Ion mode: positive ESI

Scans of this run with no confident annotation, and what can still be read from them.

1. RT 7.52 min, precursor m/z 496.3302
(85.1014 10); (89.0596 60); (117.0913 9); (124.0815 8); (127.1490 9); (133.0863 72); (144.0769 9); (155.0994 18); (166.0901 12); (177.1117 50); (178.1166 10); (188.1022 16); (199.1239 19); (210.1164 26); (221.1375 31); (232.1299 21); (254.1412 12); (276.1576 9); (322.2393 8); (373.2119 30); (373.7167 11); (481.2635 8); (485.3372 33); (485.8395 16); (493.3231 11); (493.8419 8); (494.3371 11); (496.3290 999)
By mass alone: 133.0863 C6H13O3+, 117.0913 C6H13O2+, 89.0596 C4H9O2+, 85.1014 C6H13+. Often a marker: 133.0863 (polyethylene glycol unit), 89.0596 (polyethylene glycol unit); isomers are possible.

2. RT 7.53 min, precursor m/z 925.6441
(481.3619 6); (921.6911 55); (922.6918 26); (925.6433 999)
Tentative composition C46H94NaO16+. Another ion of the same compound would help confirm this.

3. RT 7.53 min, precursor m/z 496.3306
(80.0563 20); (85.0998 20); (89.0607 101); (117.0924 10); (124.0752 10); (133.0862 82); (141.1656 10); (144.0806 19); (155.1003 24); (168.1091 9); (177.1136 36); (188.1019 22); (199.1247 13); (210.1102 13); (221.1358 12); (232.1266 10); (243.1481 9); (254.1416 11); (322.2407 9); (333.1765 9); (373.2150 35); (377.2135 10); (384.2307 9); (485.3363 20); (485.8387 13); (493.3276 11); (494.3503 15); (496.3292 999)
By mass alone: 144.0806 C10H10N+, 133.0862 C6H13O3+, 124.0752 C7H10NO+. Often a marker: 133.0862 (polyethylene glycol unit); isomers are possible.
